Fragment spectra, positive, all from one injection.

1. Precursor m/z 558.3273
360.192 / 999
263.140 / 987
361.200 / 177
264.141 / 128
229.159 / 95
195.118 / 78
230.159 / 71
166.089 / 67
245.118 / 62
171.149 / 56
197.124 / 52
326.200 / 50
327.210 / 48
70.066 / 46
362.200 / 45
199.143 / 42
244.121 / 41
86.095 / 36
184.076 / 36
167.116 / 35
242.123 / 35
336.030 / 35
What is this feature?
[M+H]+ of C29H43N5O6; probably CC(C)C(N)C(=O)NC(C(=O)N1CCCC1C(=O)N1CCCC1C(=O)NC(Cc1ccccc1)C(=O)O)C(C)C or a near isomer. Likely class: Polypeptides. Retention time: 165 s.
Candidates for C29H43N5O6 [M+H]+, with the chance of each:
  76% CC(C)C(N)C(=O)NC(C(=O)N1CCCC1C(=O)N1CCCC1C(=O)NC(Cc1ccccc1)C(=O)O)C(C)C
  24% none of these
Peaks:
  70.066 C4H8N+
  171.149 C9H19N2O+
  195.118 C15H15+
  197.124 C5H17N4O4+
  229.159 C16H21O+
  230.159 C9H20N5O2+
  245.118 C15H17O3+
  263.140 C14H19N2O3+
  360.192 C19H26N3O4+
  361.200 C21H29O5+

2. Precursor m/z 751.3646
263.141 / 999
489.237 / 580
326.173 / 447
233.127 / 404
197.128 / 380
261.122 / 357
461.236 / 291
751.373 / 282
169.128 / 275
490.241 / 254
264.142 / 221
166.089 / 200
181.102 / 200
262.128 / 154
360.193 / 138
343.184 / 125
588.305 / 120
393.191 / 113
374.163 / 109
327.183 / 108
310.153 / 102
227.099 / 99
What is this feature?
Tentatively CC(C)C(NC(=O)C1CCCN1C(=O)C(N)Cc1ccc(O)cc1)C(=O)NC(CCC(=O)O)C(=O)N1CCCC1C(=O)NC(Cc1ccccc1)C(=O)O or a related isomer (C38H50N6O10, [M+H]+). Retention time: 166 s.
Candidates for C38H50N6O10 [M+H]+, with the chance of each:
  50% CC(C)C(NC(=O)C1CCCN1C(=O)C(N)Cc1ccc(O)cc1)C(=O)NC(CCC(=O)O)C(=O)N1CCCC1C(=O)NC(Cc1ccccc1)C(=O)O
  11% CC(C)C(NC(=O)C(N)Cc1ccc(O)cc1)C(=O)N1CCCC1C(=O)NC(CCC(=O)O)C(=O)N1CCCC1C(=O)NC(Cc1ccccc1)C(=O)O
  39% none of these
Peaks:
  181.102 C14H13+
  197.128 C10H17N2O2+
  227.099 C5H15N4O6+
  751.373 precursor

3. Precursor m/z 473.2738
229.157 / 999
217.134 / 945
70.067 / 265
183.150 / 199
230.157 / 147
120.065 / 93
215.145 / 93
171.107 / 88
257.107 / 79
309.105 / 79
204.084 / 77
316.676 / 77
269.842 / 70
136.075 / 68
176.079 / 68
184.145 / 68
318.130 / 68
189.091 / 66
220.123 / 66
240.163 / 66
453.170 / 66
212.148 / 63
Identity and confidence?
Likely formula C25H36N4O5 ([M+H]+, ion C25H37N4O5+). Likely class: Polypeptides. A better scan would help confirm this. Retention time: 167 s.
Candidates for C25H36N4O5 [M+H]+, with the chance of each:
  15% CCC(C)C(NC(=O)C1CCCN1C(=O)C(Cc1ccccc1)NC(=O)C1CCCN1)C(=O)O (in silico)
  3% CC(C)CC(NC(=O)C1CCCN1C(=O)C(Cc1ccccc1)NC(=O)C1CCCN1)C(=O)O (in silico)
  82% none of these
Peaks:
  70.067 C4H8N+
  120.065 C4H10NO3+
  136.075 C8H10NO+
  183.150 C10H19N2O+
  184.145 C9H18N3O+
  189.091 C12H13O2+
  215.145 C15H19O+
  217.134 C13H17N2O+
  229.157 C16H21O+
  257.107 C18H13N2+

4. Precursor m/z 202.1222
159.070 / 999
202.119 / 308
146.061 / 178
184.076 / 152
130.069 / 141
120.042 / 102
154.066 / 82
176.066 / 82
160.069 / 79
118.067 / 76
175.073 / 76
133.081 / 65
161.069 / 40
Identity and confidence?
Likely formula C13H15NO ([M+H]+, ion C13H16NO+). Likely class: Quinolines and derivatives. Retention time: 170 s.
Candidates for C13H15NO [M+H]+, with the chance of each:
  41% 2-butyl-1H-quinolin-4-one, CCCCc1cc(=O)c2ccccc2[nH]1
  17% 2-(2-methylpropyl)-1H-quinolin-4-one, CC(C)Cc1cc(=O)c2ccccc2[nH]1
  42% none of these
Peaks:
  118.067 C8H8N+ loss of C5H8O
  146.061 C9H8NO+ loss of C4H8
  154.066 C11H8N+ loss of C2H8O

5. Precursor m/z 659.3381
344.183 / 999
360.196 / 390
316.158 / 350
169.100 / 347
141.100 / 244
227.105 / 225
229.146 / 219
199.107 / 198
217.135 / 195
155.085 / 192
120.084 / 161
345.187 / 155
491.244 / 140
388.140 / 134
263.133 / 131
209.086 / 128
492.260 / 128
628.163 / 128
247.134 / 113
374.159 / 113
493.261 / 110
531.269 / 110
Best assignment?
Likely formula C32H46N6O9 ([M+H]+, ion C32H47N6O9+). Likely class: Carboxylic acids and derivatives. A better scan would help confirm this. Retention time: 170 s.
Candidates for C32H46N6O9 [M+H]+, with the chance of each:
  18% CC(N)C(=O)N1CCCC1C(=O)NC(Cc1ccccc1)C(=O)N1CCCC1C(=O)NC(CCC(=O)O)C(=O)NC(C(=O)O)C(C)C (in silico)
  82% none of these
Peaks:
  155.085 C12H11+
  169.100 C13H13+
  199.107 C9H15N2O3+
  209.086 C5H13N4O5+
  217.135 C13H17N2O+
  247.134 C15H19O3+
  263.133 C9H19N4O5+

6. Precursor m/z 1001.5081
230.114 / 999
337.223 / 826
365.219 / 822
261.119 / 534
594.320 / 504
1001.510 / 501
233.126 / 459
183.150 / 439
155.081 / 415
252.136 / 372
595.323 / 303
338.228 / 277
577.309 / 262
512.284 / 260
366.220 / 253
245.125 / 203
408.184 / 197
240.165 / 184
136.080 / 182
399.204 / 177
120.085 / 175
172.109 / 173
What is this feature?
Likely formula C50H68N10O12 ([M+H]+, ion C50H69N10O12+). Likely class: Carboxylic acids and derivatives. A better scan would help confirm this. Retention time: 172 s.
Candidates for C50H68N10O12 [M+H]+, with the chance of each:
  31% CCC(C)C(NC(=O)C1CCCN1C(=O)CNC(=O)C1CCCN1C(=O)C(Cc1ccccc1)NC(=O)C1CCCN1C(=O)C(N)Cc1ccc(O)cc1)C(=O)N1CCCC1C(=O)NC(CC(N)=O)C(=O)O
  69% none of these
Peaks:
  155.081 C7H11N2O2+
  172.109 C7H14N3O2+
  183.150 C10H19N2O+
  240.165 C7H22N5O4+
  1001.510 precursor

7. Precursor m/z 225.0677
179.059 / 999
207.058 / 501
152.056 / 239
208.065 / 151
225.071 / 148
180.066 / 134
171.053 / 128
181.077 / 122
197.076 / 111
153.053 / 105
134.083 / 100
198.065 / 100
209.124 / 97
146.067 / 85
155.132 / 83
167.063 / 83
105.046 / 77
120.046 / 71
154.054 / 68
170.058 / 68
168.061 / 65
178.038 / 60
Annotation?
Tentatively phenazine-1-carboxylic acid, O=C(O)c1cccc2nc3ccccc3nc12 or a related isomer (C13H8N2O2, [M+H]+). Retention time: 175 s.
Candidates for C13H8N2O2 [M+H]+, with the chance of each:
  47% phenazine-1-carboxylic acid, O=C(O)c1cccc2nc3ccccc3nc12
  53% none of these
Peaks:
  105.046 C6H5N2+
  120.046 C7H6NO+
  170.058 C11H8NO+ loss of C2HNO
  171.053 C10H7N2O+ loss of C3H2O
  179.059 C12H7N2+ loss of CH2O2
  181.077 C12H9N2+ loss of CO2

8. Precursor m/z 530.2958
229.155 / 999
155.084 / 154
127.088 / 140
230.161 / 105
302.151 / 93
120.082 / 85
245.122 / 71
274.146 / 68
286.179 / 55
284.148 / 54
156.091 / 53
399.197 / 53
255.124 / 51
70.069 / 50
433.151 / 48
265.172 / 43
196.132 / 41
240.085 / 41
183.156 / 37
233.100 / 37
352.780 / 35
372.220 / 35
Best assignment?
Tentatively CCC(C)C(NC(=O)C1CCCN1C(=O)CNC(=O)C1CCCN1C(=O)C(N)Cc1ccccc1)C(=O)O or a related isomer (C27H39N5O6, [M+H]+). Likely class: Polypeptides. A better scan would help confirm this. Retention time: 178 s.
Candidates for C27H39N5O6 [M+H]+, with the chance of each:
  29% CCC(C)C(NC(=O)C1CCCN1C(=O)CNC(=O)C1CCCN1C(=O)C(N)Cc1ccccc1)C(=O)O
  7% CC(C)CC(NC(=O)C1CCCN1C(=O)CNC(=O)C1CCCN1C(=O)C(N)Cc1ccccc1)C(=O)O (in silico)
  3% CCC(C)C(NC(=O)C1CCCN1C(=O)C(Cc1ccccc1)NC(=O)C1CCCN1C(=O)CN)C(=O)O
  61% none of these
Peaks:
  120.082 C8H10N+
  127.088 C6H11N2O+
  155.084 C12H11+
  196.132 C11H18NO2+
  229.155 C11H21N2O3+
  230.161 C9H20N5O2+
  240.085 C11H14NO5+
  245.122 C9H17N4O4+
  265.172 C18H21N2+
  302.151 C16H20N3O3+

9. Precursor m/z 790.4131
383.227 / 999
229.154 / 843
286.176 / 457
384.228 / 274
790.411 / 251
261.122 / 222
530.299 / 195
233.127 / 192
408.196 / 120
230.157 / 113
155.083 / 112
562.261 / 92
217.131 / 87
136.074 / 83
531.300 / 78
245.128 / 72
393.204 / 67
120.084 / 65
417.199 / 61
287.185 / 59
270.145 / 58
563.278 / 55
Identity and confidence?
[M+H]+ of C41H55N7O9; probably CCC(C)C(NC(=O)C1CCCN1C(=O)CNC(=O)C1CCCN1C(=O)C(Cc1ccccc1)NC(=O)C1CCCN1C(=O)C(N)Cc1ccc(O)cc1)C(=O)O or a near isomer. Retention time: 178 s.
Candidates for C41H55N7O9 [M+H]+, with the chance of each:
  71% CCC(C)C(NC(=O)C1CCCN1C(=O)CNC(=O)C1CCCN1C(=O)C(Cc1ccccc1)NC(=O)C1CCCN1C(=O)C(N)Cc1ccc(O)cc1)C(=O)O
  29% none of these
Peaks:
  229.154 C11H21N2O3+
  233.127 C13H17N2O2+
  245.128 C14H17N2O2+
  790.411 precursor

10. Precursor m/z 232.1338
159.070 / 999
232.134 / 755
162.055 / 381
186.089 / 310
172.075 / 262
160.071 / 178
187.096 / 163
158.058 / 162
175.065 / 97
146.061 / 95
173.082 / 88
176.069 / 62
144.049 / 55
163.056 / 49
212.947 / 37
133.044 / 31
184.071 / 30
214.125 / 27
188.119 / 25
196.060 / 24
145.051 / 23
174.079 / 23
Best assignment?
The ion is C14H18NO2+. Some main peaks are unassigned, so the spectrum may be mixed. Retention time: 202 s.

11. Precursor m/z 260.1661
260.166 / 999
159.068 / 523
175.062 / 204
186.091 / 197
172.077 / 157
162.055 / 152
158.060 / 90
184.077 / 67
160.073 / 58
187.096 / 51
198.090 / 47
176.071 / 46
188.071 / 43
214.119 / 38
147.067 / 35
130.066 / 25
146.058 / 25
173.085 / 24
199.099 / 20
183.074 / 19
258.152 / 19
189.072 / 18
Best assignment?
Reads as calcium adduct ion (CaC15H26N+). Retention time: 217 s.

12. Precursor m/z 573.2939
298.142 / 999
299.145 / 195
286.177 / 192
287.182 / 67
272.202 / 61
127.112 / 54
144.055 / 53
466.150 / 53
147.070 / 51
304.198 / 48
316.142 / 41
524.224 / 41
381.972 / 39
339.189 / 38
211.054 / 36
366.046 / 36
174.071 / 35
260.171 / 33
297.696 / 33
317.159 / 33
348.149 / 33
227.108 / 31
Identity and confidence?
Likely formula C16H21NO3 ([2M+Na]+, ion C32H42N2NaO6+). Likely class: Quinolines and derivatives. Another ion of the same compound would help confirm this. Retention time: 248 s.
Peaks:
  127.112 C8H15O+
  272.202 C18H26NO+

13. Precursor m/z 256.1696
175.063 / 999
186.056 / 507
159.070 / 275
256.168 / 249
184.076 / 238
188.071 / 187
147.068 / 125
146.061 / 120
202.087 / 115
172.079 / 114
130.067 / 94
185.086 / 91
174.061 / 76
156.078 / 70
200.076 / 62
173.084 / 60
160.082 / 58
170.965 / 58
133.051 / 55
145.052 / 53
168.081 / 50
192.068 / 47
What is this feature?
The ion is C17H22NO+. Possibly formed in the source. Some main peaks are unassigned, so the spectrum may be mixed. Retention time: 251 s.

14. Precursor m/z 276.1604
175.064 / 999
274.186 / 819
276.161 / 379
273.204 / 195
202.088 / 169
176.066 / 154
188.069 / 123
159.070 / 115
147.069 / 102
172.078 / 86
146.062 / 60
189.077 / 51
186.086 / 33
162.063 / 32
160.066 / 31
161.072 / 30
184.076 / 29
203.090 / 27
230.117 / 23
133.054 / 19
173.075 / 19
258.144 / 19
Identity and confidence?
Likely formula C16H21NO3 ([M+H]+, ion C16H22NO3+). Likely class: Quinolines and derivatives. Retention time: 256 s.
Candidates, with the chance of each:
  14% 2-heptyl-1,3-dihydroxyquinolin-4-one, CCCCCCCc1c(O)c(=O)c2ccccc2n1O as [M+H]+
  11% 1-hydroxy-2-(7-hydroxyheptyl)quinolin-1-ium-4-ol, OCCCCCCCc1cc(O)c2ccccc2[n+]1O as [M+H]+
  11% 3-hydroxy-2-(7-hydroxyheptyl)-1H-quinolin-4-one, OCCCCCCCc1nc2ccccc2c(O)c1O as [M+H]+ (in silico)
  64% none of these
Peaks:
  146.062 C9H8NO+
  188.069 C11H10NO2+ loss of C5H12O
  202.088 C12H12NO2+ loss of C4H10O
  276.161 precursor

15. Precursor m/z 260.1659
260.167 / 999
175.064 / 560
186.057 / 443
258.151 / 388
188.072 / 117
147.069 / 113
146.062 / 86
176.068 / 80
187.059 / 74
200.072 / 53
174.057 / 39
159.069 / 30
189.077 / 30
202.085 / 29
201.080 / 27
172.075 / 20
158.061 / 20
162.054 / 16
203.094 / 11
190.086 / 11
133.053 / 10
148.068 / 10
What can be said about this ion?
Likely formula C16H21NO2 ([M+H]+, ion C16H22NO2+). Retention time: 258 s.

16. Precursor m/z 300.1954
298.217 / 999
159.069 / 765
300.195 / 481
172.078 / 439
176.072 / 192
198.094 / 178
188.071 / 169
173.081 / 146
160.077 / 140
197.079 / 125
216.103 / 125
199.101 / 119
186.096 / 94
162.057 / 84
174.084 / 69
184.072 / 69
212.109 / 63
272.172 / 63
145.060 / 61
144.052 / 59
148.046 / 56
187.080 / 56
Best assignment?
Likely formula C19H25NO2 ([M+H]+, ion C19H26NO2+). Retention time: 263 s.

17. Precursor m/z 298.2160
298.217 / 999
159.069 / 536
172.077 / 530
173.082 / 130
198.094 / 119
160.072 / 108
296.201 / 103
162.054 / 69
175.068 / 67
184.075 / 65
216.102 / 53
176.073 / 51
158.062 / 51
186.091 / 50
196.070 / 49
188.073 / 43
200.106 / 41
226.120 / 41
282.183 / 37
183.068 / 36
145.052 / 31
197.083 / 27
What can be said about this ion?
Tentatively CCCCCCCCC=CCc1cc(=O)c2ccccc2[nH]1 or a related isomer (C20H27NO, [M+H]+). Likely class: Quinolines and derivatives. Retention time: 269 s.
Candidates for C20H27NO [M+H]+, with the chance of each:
  50% CCCCCCCCC=CCc1cc(=O)c2ccccc2[nH]1
  6% 2-[(E)-dec-1-enyl]-1-methylquinolin-4-one, CCCCCCCCC=Cc1cc(=O)c2ccccc2n1C
  4% 2-octyl-1-prop-1-enylquinolin-4-one, CC=Cn1c(CCCCCCCC)cc(=O)c2ccccc21
  40% none of these
Peaks:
  172.077 C11H10NO+
  184.075 C12H10NO+
  186.091 C12H12NO+
  200.106 C13H14NO+ loss of C7H14
  282.183 C19H24NO+ loss of CH4
  298.217 precursor

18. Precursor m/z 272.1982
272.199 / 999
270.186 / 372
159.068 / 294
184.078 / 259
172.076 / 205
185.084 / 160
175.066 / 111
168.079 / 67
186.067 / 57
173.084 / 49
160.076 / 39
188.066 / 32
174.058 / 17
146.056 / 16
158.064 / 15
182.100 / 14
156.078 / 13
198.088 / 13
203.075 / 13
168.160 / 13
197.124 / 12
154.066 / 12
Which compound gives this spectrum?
[M+H]+ of C18H25NO; best candidate, uncertain: 2-Nonylquinolin-4(1h)-One, CCCCCCCCCc1cc(=O)c2ccccc2[nH]1. Retention time: 279 s.

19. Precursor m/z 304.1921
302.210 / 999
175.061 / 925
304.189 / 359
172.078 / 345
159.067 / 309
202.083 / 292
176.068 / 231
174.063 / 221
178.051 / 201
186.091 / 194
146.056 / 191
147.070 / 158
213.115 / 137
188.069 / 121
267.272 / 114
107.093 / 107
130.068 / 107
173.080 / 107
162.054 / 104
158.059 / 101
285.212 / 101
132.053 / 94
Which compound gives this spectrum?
The ion is C18H26NO3+. Retention time: 280 s.

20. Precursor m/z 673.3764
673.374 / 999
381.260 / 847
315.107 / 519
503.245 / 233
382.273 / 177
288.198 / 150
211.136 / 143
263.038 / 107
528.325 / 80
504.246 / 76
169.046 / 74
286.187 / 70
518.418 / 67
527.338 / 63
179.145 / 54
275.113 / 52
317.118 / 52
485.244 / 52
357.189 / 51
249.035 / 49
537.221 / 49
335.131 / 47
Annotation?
Tentative composition C32H58NaO13+. Likely class: Fatty Acyls. Retention time: 292 s.
Candidates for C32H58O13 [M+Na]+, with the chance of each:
  38% Rha-Rha-C10-C10, CCCCCCCC(CC(=O)O)OC(=O)CC(CCCCCCC)OC1OC(C)C(O)C(O)C1OC1OC(C)C(O)C(O)C1O
  5% CCCCCC(C)C(CC(=O)O)OC(=O)CC(OC1OC(C)C(O)C(O)C1OC1OC(C)C(O)C(O)C1O)C(C)CCCCC
  4% CCCCCCCC(CC(=O)O)OC(=O)CC(CCCCCCC)OC1OC(C)C(O)C(OC2OC(C)C(O)C(O)C2O)C1O
  53% none of these
Peaks:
  169.046 C6H10NaO4+
  673.374 precursor

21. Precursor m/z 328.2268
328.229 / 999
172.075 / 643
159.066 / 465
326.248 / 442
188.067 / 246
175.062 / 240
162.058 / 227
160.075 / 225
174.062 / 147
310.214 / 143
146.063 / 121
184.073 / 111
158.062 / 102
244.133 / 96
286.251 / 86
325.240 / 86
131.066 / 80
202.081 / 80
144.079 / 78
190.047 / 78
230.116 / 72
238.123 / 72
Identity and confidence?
The ion is C21H30NO2+. Retention time: 300 s.

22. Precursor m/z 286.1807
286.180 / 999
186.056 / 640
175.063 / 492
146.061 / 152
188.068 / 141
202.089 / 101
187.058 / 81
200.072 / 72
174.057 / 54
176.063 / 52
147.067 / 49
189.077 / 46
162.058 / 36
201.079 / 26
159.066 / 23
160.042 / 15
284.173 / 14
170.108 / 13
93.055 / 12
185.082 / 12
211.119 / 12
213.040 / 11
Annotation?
Reads as calcium adduct ion (CaC15H29NNa+). Retention time: 302 s.

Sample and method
Species: Pseudomonas aeruginosa
MS platform: microTOF LC
Genotype: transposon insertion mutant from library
Strain: PA14
Extract: ethyl acetate/methanol
Data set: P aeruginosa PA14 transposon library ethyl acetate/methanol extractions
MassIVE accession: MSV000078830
